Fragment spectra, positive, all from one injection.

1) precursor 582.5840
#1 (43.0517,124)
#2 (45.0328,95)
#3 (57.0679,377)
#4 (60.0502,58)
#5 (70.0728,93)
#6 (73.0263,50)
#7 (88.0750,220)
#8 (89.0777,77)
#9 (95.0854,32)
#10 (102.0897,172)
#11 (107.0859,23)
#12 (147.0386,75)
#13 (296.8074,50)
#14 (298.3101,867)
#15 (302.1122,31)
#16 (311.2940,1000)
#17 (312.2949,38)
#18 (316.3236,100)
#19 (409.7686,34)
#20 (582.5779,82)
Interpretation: Ion formula C37H76NO3+; adduct and structure open. A better scan would help confirm this. Elutes at 9.8 min.

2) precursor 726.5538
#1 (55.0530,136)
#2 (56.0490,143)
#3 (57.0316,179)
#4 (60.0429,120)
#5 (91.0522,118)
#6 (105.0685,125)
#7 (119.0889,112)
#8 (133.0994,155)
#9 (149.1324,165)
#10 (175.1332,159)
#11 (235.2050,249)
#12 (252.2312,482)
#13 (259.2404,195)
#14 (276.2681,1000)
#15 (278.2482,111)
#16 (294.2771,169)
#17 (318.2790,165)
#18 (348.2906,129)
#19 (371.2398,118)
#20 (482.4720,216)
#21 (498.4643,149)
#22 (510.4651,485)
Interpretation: Tentative composition C41H76NO9+. Elutes at 9.8 min.
Fragment ions: 55.0530 = C4H7+ | 56.0490 = C3H6N+ | 105.0685 = C8H9+ | 133.0994 = C10H13+ | 175.1332 = C12H17N+• | 235.2050 = C16H27O+ | 252.2312 = C16H30NO+ | 259.2404 = C19H31+ | 276.2681 = C19H34N+ | 294.2771 = C19H36NO+ | 371.2398 = C20H35O6+ | 498.4643 = C34H60NO+

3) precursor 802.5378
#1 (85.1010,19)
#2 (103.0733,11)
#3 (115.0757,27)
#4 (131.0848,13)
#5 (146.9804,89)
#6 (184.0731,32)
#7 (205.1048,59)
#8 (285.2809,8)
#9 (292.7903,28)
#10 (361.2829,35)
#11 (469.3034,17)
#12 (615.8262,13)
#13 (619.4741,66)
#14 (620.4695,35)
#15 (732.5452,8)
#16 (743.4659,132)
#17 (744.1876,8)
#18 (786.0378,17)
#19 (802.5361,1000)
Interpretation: Low-mass fragments fit 131.0848 C10H11+, 85.1010 C6H13+. Elutes at 9.9 min.

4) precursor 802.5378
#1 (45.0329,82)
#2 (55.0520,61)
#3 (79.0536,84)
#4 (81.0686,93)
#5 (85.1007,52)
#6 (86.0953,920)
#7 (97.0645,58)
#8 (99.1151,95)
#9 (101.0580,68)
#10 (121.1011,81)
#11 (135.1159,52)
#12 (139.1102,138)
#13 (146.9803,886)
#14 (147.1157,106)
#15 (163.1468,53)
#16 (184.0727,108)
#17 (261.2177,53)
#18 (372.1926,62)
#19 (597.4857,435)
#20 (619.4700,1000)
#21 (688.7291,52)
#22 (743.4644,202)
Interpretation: Tentative composition C44H78NNaO8P+. Elutes at 9.9 min.
Fragment ions: 45.0329 = C2H5O+ | 79.0536 = C6H7+ | 81.0686 = C6H9+ | 85.1007 = C6H13+ | 86.0953 = C5H12N+ | 97.0645 = C6H9O+ | 99.1151 = C7H15+ | 101.0580 = C5H9O2+ | 121.1011 = C9H13+ | 135.1159 = C10H15+ | 139.1102 = C9H15O+ | 146.9803 = C2H5NaO4P+ | 147.1157 = C11H15+ | 163.1468 = C12H19+ | 261.2177 = C16H30NaO+ | 619.4700 = C41H63O4+

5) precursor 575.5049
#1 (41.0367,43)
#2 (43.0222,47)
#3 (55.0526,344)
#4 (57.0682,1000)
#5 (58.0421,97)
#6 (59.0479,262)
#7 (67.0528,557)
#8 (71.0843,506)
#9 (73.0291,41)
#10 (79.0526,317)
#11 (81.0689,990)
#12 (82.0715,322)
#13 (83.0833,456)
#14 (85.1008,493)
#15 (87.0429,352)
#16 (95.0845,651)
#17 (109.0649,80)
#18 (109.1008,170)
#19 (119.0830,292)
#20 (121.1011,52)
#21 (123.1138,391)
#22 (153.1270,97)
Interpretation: Tentative composition C37H67O4+. A better scan would help confirm this. Elutes at 10.0 min.
Fragment ions: 59.0479 = C3H7O+ | 67.0528 = C5H7+ | 71.0843 = C5H11+ | 81.0689 = C6H9+ | 85.1008 = C6H13+ | 87.0429 = C4H7O2+ | 95.0845 = C7H11+ | 109.0649 = C7H9O+ | 109.1008 = C8H13+ | 121.1011 = C9H13+ | 153.1270 = C10H17O+

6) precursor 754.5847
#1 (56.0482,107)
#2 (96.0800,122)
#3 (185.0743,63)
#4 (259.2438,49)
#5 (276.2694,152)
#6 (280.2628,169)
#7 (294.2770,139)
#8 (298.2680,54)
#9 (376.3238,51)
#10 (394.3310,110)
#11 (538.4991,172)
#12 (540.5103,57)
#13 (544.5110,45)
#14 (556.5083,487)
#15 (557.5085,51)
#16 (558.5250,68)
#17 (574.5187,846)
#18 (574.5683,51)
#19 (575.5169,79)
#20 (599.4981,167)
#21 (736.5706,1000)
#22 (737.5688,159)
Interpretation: Tentative composition C43H80NO9+. A better scan would help confirm this. Elutes at 10.1 min.

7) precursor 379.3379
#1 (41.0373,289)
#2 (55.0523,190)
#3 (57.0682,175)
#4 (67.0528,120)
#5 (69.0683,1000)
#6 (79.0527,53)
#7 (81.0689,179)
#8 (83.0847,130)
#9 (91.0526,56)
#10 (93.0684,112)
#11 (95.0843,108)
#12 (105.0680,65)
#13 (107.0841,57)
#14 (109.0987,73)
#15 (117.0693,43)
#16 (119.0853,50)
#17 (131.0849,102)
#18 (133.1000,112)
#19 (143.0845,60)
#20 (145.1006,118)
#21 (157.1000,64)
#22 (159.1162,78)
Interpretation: Ion formula C28H43+; adduct and structure open. A better scan would help confirm this. Some main peaks are unassigned, so the spectrum may be mixed. Elutes at 10.2 min.

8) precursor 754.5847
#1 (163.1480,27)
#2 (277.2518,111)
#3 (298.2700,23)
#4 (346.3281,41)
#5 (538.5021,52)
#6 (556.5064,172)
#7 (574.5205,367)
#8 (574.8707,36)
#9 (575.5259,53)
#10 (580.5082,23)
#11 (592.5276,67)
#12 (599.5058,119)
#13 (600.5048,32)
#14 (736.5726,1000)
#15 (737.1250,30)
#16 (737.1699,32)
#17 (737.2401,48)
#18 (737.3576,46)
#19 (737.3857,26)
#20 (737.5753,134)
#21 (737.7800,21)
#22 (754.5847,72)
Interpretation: Tentative composition C43H80NO9+. A better scan would help confirm this. Elutes at 10.2 min.

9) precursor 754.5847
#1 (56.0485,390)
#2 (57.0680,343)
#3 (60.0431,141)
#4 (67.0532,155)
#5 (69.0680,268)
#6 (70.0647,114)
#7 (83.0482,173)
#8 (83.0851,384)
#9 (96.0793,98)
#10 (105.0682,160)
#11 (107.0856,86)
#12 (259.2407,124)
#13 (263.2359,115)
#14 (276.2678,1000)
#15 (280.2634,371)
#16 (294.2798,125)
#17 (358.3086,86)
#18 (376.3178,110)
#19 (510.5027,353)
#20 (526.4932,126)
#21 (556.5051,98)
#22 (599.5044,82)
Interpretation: Tentatively the lipid HexCer 37:3;O3 (C43H79NO9, [M+H]+). Elutes at 10.2 min.
Fragment ions: 56.0485 = C3H6N+ | 60.0431 = C2H6NO+ | 67.0532 = C5H7+ | 70.0647 = C4H8N+ | 83.0482 = C5H7O+ | 83.0851 = C6H11+ | 96.0793 = C6H10N+ | 105.0682 = C8H9+ | 107.0856 = C8H11+ | 259.2407 = C19H31+ | 263.2359 = C18H31O+ | 276.2678 = C19H34N+ | 358.3086 = C24H40NO+ | 376.3178 = C24H42NO2+ | 526.4932 = C36H64NO+ | 556.5051 = C37H66NO2+

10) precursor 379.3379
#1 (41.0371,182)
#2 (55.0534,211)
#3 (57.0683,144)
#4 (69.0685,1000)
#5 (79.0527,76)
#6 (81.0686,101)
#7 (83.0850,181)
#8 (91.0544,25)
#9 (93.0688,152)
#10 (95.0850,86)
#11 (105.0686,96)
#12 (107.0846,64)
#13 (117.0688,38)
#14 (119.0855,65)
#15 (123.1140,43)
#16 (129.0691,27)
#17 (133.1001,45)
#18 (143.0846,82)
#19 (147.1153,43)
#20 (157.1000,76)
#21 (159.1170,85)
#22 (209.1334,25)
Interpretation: Ion formula C28H43+; adduct and structure open. Likely class: Steroids and steroid derivatives. A better scan would help confirm this. Elutes at 10.2 min.
Possible structures (probability): Ergosterol, CC(C)C(C)C=CC(C)C1CCC2C3=CC=C4CC(O)CCC4(C)C3CCC21C as [M+H-H2O]+: 0.23 | CC(C)C(C)C=CC(C)C1CCC2C3C(O)C=C4CC(O)CCC4(C)C3CCC12C as [M+H-2H2O]+: 0.07 | CC1=C(C=CC2=CCCC3(C)C2CCC3C(C)C=CC(C)C(C)C)CC(O)CC1 as [M+H-H2O]+: 0.04 | ergosta-7,22-diene-3beta,6beta-diol, CC(C)C(C)C=CC(C)C1CCC2C3=CC(O)C4CC(O)CCC4(C)C3CCC21C as [M+H-2H2O]+: 0.03 | other: 0.63
Fragment ions: 55.0534 = C4H7+ | 69.0685 = C5H9+ | 79.0527 = C6H7+ | 81.0686 = C6H9+ | 83.0850 = C6H11+ | 93.0688 = C7H9+ | 95.0850 = C7H11+ | 105.0686 = C8H9+ | 107.0846 = C8H11+ | 119.0855 = C9H11+ | 133.1001 = C10H13+ | 143.0846 = C11H11+ | 147.1153 = C11H15+ | 157.1000 = C12H13+

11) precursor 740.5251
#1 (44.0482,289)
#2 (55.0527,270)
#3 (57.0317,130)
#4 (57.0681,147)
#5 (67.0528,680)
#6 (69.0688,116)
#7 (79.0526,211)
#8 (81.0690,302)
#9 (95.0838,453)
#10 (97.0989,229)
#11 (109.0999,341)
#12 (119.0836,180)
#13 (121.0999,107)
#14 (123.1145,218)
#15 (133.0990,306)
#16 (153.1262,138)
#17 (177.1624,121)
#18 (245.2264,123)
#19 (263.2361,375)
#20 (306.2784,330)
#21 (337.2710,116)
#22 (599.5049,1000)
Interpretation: Ion formula C41H75NO8P+; adduct and structure open. Likely class: Glycerophospholipids. Elutes at 10.2 min.
Fragment ions: 44.0482 = C2H6N+ | 67.0528 = C5H7+ | 69.0688 = C5H9+ | 81.0690 = C6H9+ | 109.0999 = C8H13+ | 121.0999 = C9H13+ | 153.1262 = C10H17O+ | 177.1624 = C13H21+ | 263.2361 = C18H31O+ | 306.2784 = C20H36NO+ | 337.2710 = C21H37O3+

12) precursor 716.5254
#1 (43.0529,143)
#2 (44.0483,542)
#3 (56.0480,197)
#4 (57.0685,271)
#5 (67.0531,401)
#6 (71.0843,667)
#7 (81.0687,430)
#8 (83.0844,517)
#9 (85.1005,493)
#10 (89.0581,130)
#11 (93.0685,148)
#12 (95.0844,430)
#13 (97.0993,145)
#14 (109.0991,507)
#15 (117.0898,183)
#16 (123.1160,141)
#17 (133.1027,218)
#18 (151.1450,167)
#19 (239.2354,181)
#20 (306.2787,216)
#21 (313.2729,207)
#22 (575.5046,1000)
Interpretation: Ion formula C39H75NO8P+; adduct and structure open. Likely class: Glycerophospholipids. Elutes at 10.5 min.
Fragment ions: 44.0483 = C2H6N+ | 57.0685 = C4H9+ | 67.0531 = C5H7+ | 71.0843 = C5H11+ | 81.0687 = C6H9+ | 83.0844 = C6H11+ | 85.1005 = C6H13+ | 93.0685 = C7H9+ | 95.0844 = C7H11+ | 117.0898 = C6H13O2+ | 123.1160 = C9H15+ | 239.2354 = C16H31O+ | 306.2787 = C20H36NO+ | 313.2729 = C19H37O3+

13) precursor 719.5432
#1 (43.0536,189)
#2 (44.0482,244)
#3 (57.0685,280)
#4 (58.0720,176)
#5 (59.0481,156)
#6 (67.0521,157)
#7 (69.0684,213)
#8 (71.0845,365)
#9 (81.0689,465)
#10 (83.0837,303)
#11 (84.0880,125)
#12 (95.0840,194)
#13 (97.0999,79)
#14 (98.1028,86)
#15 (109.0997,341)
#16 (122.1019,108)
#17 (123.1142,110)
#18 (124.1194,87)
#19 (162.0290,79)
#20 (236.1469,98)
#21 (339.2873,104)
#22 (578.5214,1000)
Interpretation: Tentatively the lipid PE 34:1 (C39H76NO8P, [M+H]+). The selected precursor is its M+1 isotope peak. Elutes at 10.6 min.

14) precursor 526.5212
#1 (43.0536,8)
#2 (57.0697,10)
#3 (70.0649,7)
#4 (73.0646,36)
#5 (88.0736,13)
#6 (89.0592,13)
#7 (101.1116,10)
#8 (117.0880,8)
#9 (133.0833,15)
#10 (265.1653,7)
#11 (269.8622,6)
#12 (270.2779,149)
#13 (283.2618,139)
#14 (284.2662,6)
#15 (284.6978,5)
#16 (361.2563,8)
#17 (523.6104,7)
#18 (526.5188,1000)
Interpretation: Tentative composition C33H68NO3+. Elutes at 10.8 min.
Fragment ions: 43.0536 = C3H7+ | 57.0697 = C4H9+ | 70.0649 = C4H8N+ | 73.0646 = C4H9O+ | 270.2779 = C17H36NO+ | 283.2618 = C18H35O2+ | 526.5188 = precursor

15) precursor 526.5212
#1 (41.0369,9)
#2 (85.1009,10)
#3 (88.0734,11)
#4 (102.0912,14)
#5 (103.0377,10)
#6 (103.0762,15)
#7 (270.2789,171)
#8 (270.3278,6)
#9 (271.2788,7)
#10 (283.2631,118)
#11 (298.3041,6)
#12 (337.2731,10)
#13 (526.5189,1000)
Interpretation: Ion formula C33H68NO3+; adduct and structure open. A better scan would help confirm this. Elutes at 10.8 min.

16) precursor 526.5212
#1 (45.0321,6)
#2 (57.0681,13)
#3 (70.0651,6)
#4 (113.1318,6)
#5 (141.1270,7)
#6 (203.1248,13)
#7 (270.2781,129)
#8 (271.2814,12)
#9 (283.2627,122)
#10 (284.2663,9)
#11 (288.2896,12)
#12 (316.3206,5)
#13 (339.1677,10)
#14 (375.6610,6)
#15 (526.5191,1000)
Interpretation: C33H68NO3+; most likely C33H67NO3 as [M+H]+. No structure assigned. Likely class: Fatty Acyls. A better scan would help confirm this. Elutes at 10.9 min.
Fragment ions: 70.0651 = C4H8N+ | 113.1318 = C8H17+ | 141.1270 = C9H17O+ | 270.2781 = C17H36NO+ | 283.2627 = C18H35O2+ | 526.5191 = precursor

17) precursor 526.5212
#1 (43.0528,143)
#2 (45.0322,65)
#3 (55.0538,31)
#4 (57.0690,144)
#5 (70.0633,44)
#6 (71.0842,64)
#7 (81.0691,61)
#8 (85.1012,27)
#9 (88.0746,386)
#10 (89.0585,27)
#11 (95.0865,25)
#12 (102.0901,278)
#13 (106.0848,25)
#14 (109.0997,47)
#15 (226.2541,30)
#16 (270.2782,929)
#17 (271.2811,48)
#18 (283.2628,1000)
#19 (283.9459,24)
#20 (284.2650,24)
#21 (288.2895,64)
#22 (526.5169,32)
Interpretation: Ion formula C33H68NO3+; adduct and structure open. Elutes at 10.9 min.
Fragment ions: 45.0322 = C2H5O+ | 57.0690 = C4H9+ | 71.0842 = C5H11+ | 81.0691 = C6H9+ | 109.0997 = C8H13+ | 270.2782 = C17H36NO+ | 526.5169 = precursor

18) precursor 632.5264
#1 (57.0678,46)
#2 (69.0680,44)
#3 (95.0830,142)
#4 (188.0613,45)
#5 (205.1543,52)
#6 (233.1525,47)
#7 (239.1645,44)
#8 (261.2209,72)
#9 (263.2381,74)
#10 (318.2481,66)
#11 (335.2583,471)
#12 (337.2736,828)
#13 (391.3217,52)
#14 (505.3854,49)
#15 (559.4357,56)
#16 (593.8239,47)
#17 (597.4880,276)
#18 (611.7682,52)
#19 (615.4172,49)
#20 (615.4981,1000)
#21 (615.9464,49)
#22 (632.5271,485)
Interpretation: Ion formula C39H70NO5+; adduct and structure open. A better scan would help confirm this. Elutes at 10.9 min.

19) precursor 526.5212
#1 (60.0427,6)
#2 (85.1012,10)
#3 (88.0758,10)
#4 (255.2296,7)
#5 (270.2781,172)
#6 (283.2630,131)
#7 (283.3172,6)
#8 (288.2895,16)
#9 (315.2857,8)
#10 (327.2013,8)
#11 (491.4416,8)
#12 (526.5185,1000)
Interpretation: C33H68NO3+; most likely C33H67NO3 as [M+H]+. No structure assigned. Likely class: Fatty Acyls. A better scan would help confirm this. Elutes at 10.9 min.
Fragment ions: 85.1012 = C6H13+ | 88.0758 = C4H10NO+ | 255.2296 = C16H31O2+ | 270.2781 = C17H36NO+ | 315.2857 = C19H39O3+ | 526.5185 = precursor

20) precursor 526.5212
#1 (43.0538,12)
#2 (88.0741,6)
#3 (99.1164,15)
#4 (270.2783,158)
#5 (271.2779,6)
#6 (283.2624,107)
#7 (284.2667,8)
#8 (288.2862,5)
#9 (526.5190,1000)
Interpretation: C33H68NO3+; most likely C33H67NO3 as [M+H]+. No structure assigned. Likely class: Fatty Acyls. A better scan would help confirm this. Elutes at 10.9 min.
Fragment ions: 43.0538 = C3H7+ | 99.1164 = C7H15+ | 270.2783 = C17H36NO+ | 283.2624 = C18H35O2+ | 526.5190 = precursor

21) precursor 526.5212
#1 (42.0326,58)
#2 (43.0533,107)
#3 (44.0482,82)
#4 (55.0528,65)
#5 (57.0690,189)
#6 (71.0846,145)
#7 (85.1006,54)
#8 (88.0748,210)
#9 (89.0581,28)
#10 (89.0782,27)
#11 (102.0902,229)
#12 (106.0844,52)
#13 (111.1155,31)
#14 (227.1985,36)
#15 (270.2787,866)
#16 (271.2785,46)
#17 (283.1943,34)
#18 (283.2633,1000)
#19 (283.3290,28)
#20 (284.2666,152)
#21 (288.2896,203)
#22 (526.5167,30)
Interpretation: Ion formula C33H68NO3+; adduct and structure open. Elutes at 10.9 min.
Fragment ions: 43.0533 = C3H7+ | 57.0690 = C4H9+ | 71.0846 = C5H11+ | 85.1006 = C6H13+ | 270.2787 = C17H36NO+ | 526.5167 = precursor

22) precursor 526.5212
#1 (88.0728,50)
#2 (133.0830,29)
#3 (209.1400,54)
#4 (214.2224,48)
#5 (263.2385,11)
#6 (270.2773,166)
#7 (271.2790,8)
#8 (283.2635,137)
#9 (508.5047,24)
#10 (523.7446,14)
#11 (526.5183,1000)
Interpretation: Ion formula C33H68NO3+; adduct and structure open. A better scan would help confirm this. Elutes at 11.0 min.

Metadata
Source: Aspergillus christenseniae
Mass spectrometer: 6545 Q-TOF LC/MS
Sample: setting: agar plate screening; strain: IBT 22043; medium: malt extract autolysate agar (Oxoid)
Data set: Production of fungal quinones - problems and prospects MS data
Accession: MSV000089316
